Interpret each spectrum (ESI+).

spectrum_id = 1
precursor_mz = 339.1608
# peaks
339.1610;999 <C22H19N4+ (precursor)>
223.1019;46
222.1020;485 <C14H12N3+>
221.0988;34
220.0795;52
207.0727;24
206.0817;50
196.0928;68
195.0920;229 <C13H11N2+>
194.0805;28
193.0765;31 <C13H9N2+>
185.0447;27
179.0638;39
178.0618;40
169.0778;71
168.0791;140 <C12H10N+>
167.0736;166
166.0661;40
154.0640;87 <C11H8N+>
130.0667;27
118.0660;23
95.0857;27 <C7H11+>
Call: Likely formula C22H18N4 ([M+H]+, ion C22H19N4+). A better scan would help confirm this. (p = 0.75). RT = 3.8 min.
Candidates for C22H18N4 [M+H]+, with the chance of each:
  2,5-bis(3-indolylmethyl)pyrazine, c1ccc2c(Cc3cnc(Cc4c[nH]c5ccccc45)cn3)c[nH]c2c1 (23%)
  1-(5-indol-1-yl-3,6-dimethylpyrazin-2-yl)indole, Cc1nc(-n2ccc3ccccc32)c(C)nc1-n1ccc2ccccc21 (3%)
  other (74%)

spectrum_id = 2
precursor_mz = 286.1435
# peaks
286.1426;999 <C17H20NO3+ (precursor)>
273.1316;26
271.2054;26
267.1396;30
265.0821;25
253.1471;26
245.1401;42 <C15H19NO2+•>
242.2500;26
202.0340;21
201.0536;408 <C12H9O3+ loss of C5H11N>
185.1306;30 <C14H17+>
171.0427;36 <C11H7O2+>
161.0589;30 <C10H9O2+>
144.0519;26
143.0479;29 <C10H7O+>
143.0103;25
135.0417;77
115.0565;31
102.0504;29
95.0847;23 <C7H11+>
86.0964;150 <C5H12N+>
84.0810;38 <C5H10N+>
Call: [M+H]+ of C17H19NO3; best candidate, uncertain: Piperine, O=C(C=CC=Cc1ccc2c(c1)OCO2)N1CCCCC1. Class: Benzodioxoles. (p = 0.56). RT = 3.8 min.
Candidates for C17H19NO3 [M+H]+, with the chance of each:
  Piperine, O=C(C=CC=Cc1ccc2c(c1)OCO2)N1CCCCC1 (56%)
  CC1CCCN1C(=O)C=CC=Cc1ccc2c(c1)OCO2 (4%)
  other (40%)

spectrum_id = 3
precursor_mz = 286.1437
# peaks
286.1430;999 <C17H20NO3+ (precursor)>
252.1938;48
202.0556;223
201.0535;597 <C12H9O3+ loss of C5H11N>
189.0608;36
173.0620;144
171.0444;163 <C11H7O2+>
170.9997;36
161.0632;67
161.0382;36
160.0508;34
159.0471;87
143.0482;313 <C10H7O+>
143.0246;34
135.0428;383 <C8H7O2+>
131.0463;237
116.0528;41
115.0519;304
112.0756;148 <C6H10NO+>
103.0533;133 <C8H7+>
86.0969;215 <C5H12N+>
84.0803;34 <C5H10N+>
Call: [M+H]+ of C17H19NO3; best candidate, uncertain: Piperine, O=C(C=CC=Cc1ccc2c(c1)OCO2)N1CCCCC1. Class: Benzodioxoles. A better scan would help confirm this. (p = 0.52). RT = 3.8 min.
Candidates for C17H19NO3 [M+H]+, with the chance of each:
  Piperine, O=C(C=CC=Cc1ccc2c(c1)OCO2)N1CCCCC1 (52%)
  CC1CCCN1C(=O)C=CC=Cc1ccc2c(c1)OCO2 (5%)
  other (43%)

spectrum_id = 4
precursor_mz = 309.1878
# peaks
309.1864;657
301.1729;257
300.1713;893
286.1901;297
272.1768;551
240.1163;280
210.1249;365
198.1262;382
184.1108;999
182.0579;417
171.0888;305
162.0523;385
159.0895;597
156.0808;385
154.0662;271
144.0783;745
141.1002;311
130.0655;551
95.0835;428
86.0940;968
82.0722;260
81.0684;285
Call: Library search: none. No confident formula. RT = 3.9 min

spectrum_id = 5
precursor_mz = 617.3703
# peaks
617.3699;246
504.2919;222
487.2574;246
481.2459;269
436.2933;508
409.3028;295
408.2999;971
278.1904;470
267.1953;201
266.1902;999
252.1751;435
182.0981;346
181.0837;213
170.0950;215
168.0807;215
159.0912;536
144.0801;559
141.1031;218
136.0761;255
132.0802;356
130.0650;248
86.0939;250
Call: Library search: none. No confident formula. Small ions: 159.0912 C10H11N2+, 144.0801 C10H10N+, 136.0761 C8H10NO+, 132.0802 C9H10N+, 130.0650 C9H8N+. Often a marker: 159.0912 (tryptophan immonium), 136.0761 (tyrosine immonium), 130.0650 (indole methylene); isomers are possible. RT = 3.9 min

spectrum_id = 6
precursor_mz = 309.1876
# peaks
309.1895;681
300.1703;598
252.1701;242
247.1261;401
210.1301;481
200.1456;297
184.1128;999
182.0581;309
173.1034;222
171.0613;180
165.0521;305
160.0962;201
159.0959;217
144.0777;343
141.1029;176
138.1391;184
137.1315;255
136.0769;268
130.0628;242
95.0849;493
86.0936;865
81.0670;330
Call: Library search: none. No confident formula. Small ions: 137.1315 C10H17+, 95.0849 C7H11+. RT = 3.9 min

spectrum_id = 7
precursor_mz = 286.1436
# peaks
286.1434;999 <C17H20NO3+ (precursor)>
241.1160;36
231.1134;37
202.0578;103
201.0533;914 <C12H9O3+ loss of C5H11N>
186.0775;38
173.0557;114
171.0434;99 <C11H7O2+>
161.0603;61
159.0421;71
143.0495;255 <C10H7O+>
136.0484;56
135.0426;286 <C8H7O2+>
135.0209;34
131.0494;171 <C9H7O+>
127.0505;42
116.0502;38
115.0524;559
115.0060;43
112.0757;182 <C6H10NO+>
103.0508;79
86.0953;180 <C5H12N+>
Call: [M+H]+ of C17H19NO3; a weak lead is Piperine, O=C(C=CC=Cc1ccc2c(c1)OCO2)N1CCCCC1 or something close to it. Class: Benzodioxoles. A better scan would help confirm this. (p = 0.52). RT = 3.8 min.
Candidates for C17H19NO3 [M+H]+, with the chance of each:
  Piperine, O=C(C=CC=Cc1ccc2c(c1)OCO2)N1CCCCC1 (24%)
  CC1CCCN1C(=O)C=CC=Cc1ccc2c(c1)OCO2 (4%)
  other (72%)

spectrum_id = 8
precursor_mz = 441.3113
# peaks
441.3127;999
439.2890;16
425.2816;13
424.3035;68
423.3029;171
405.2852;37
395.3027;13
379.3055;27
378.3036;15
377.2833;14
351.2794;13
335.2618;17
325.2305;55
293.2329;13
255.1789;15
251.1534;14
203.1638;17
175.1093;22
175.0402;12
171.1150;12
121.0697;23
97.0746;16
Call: Ion formula probably C27H41N2O3+. A better scan would help confirm this. RT = 3.8 min

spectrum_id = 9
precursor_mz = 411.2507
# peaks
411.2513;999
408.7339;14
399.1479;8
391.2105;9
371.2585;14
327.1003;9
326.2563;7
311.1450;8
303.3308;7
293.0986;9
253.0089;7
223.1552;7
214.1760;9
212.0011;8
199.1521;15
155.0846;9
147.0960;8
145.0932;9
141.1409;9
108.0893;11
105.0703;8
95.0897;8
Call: Ion formula probably C24H36NaO4+. A better scan would help confirm this. RT = 4.0 min

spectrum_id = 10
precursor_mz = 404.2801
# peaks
404.2760;205 <C24H38NO4+ (precursor)>
386.2705;333
369.2705;135
368.2578;806 <C24H34NO2+ loss of 2 H2O>
355.2678;104
351.2429;116
350.2489;342
340.2661;128
322.2527;999 <C23H32N+ loss of CH6O4>
308.2367;111 <C22H30N+ loss of C2H8O4>
202.1557;95
199.1490;137
197.1290;107
185.1295;99
159.1163;89 <C12H15+>
158.0918;84
155.0831;101
147.1154;191 <C11H15+>
145.0994;325
135.0789;124 <C9H11O+>
133.0978;108
119.0847;133 <C9H11+>
Call: Ion formula probably C24H38NO4+. A better scan would help confirm this. (p = 0.78). RT = 3.7 min

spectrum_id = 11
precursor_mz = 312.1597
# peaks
312.1630;343
290.1378;45
250.2543;48
228.0748;178
227.0692;573 <C14H11O3+ loss of C5H11N>
200.0836;61
199.0768;188
198.0622;66
197.0612;145
170.0668;73
169.0651;750 <C12H9O+>
157.0690;45
149.0170;57
142.0728;64
141.0688;999 <C11H9+>
132.0502;53
131.0491;55 <C9H7O+>
115.0530;172 <C9H7+>
112.0735;262
103.0530;60 <C8H7+>
101.0587;39
84.0786;41
Call: Composition C19H22NO3+; not identified further. A better scan would help confirm this. (p = 0.98). RT = 4.3 min

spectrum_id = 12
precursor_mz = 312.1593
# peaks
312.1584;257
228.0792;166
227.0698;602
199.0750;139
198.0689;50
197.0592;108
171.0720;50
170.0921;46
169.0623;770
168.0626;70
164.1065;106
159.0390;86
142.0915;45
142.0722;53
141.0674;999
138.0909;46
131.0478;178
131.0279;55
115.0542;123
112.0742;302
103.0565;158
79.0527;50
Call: Composition C19H22NO3+; not identified further. A better scan would help confirm this. Much of the strong signal is not assigned to this ion. RT = 4.3 min

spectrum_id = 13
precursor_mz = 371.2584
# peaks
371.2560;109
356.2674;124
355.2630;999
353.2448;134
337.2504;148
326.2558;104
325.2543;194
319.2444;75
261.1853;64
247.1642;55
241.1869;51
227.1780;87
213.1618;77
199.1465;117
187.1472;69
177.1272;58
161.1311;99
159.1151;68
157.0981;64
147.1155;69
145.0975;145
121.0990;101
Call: Composition C24H35O3+; not identified further. RT = 4.0 min

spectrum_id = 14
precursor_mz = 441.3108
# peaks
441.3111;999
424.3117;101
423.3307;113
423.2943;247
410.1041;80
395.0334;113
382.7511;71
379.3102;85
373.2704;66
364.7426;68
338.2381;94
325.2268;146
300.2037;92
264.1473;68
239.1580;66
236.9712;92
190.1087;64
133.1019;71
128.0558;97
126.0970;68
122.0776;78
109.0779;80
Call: Ion formula probably C27H41N2O3+. A better scan would help confirm this. RT = 3.8 min

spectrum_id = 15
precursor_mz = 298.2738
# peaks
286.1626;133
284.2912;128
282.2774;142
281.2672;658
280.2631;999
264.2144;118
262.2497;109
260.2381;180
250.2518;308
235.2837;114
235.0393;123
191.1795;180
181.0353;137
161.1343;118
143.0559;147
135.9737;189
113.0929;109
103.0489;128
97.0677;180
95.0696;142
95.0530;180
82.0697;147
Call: Likely formula C18H35NO2 ([M+H]+, ion C18H36NO2+). Much of the strong signal is not assigned to this ion. RT = 4.2 min

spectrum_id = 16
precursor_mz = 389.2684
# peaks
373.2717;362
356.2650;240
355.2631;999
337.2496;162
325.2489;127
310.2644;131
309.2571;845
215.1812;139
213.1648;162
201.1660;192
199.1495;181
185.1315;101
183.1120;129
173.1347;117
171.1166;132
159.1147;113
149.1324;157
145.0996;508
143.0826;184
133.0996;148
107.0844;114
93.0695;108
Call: Composition C24H37O4+; not identified further. RT = 3.9 min

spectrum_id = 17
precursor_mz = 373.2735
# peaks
373.2720;205 <C24H37O3+ (precursor)>
357.2745;116
356.2620;126
355.2634;999 <C24H35O2+ loss of H2O>
338.2565;109
337.2525;401 <C24H33O+ loss of 2 H2O>
295.2379;66
259.1784;65
243.1775;68
213.1673;62
211.1481;60 <C16H19+>
209.1311;55
185.1309;133 <C14H17+>
183.1195;79
171.1175;99
161.1302;61
159.1183;97
147.1172;79 <C11H15+>
128.0604;70
121.1001;107 <C9H13+>
119.0838;117
105.0694;65 <C8H9+>
Call: Composition C24H37O3+; not identified further. A better scan would help confirm this. (p = 0.98). RT = 4.2 min

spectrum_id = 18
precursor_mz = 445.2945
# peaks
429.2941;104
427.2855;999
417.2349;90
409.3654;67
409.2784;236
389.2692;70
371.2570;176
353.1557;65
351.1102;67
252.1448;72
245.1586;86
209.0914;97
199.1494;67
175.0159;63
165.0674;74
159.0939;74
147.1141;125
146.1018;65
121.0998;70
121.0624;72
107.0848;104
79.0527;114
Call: Composition C27H41O5+; not identified further. A better scan would help confirm this. RT = 3.9 min

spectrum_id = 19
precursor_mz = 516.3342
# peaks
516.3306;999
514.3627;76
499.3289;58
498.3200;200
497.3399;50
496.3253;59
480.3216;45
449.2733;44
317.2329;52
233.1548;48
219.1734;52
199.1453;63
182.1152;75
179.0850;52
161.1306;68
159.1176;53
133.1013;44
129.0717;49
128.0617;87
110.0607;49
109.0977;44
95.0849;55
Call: Ion formula probably C30H46NO6+. A better scan would help confirm this. RT = 4.2 min

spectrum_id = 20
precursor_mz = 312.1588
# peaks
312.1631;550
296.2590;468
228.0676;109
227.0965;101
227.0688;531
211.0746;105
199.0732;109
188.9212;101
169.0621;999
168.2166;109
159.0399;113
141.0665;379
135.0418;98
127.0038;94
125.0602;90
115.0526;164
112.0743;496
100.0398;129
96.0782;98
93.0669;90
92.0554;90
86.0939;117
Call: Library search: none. No confident formula. Small ions: 125.0602 C7H9O2+, 100.0398 C4H6NO2+. RT = 4.3 min

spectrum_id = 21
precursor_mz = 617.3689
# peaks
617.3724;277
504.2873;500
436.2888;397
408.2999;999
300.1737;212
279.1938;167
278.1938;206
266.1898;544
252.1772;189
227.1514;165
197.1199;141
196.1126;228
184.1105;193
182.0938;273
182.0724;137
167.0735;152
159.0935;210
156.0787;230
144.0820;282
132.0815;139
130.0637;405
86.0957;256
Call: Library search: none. No confident formula. Small ions: 86.0957 C5H12N+. Often a marker: 86.0957 (leucine or isoleucine immonium); isomers are possible. RT = 3.9 min

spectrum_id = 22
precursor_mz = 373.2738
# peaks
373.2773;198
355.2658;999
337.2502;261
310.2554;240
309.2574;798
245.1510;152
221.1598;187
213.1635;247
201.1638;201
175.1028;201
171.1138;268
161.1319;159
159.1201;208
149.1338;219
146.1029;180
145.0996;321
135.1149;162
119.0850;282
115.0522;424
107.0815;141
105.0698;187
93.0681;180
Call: Composition C24H37O3+; not identified further. RT = 3.9 min

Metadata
Organism or sample type: Homo sapiens
MS platform: maXis
Method: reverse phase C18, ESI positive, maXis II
Clinical group: healthy
Material: feces
Extract: methanol-water (1:1)
Project: twin study
MassIVE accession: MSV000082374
